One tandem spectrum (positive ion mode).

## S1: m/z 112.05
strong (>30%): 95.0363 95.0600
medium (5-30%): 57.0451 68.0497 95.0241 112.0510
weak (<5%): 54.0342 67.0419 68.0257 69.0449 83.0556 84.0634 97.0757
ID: Low-mass fragments fit 95.0241 C4H3N2O+, 68.0497 C4H6N+, 57.0451 C2H5N2+. No confident formula. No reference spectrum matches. RT 607 s.

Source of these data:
Sample origin: Homo sapiens
Instrument: Q Exactive
Material: urine
Smoking: Smoker
Method: pHILIC, Q Exactive, positive mode MS/MS
Extract: chloroform/methanol/water (1:3:1)
Clinical group: resistant hypertension patients
Title: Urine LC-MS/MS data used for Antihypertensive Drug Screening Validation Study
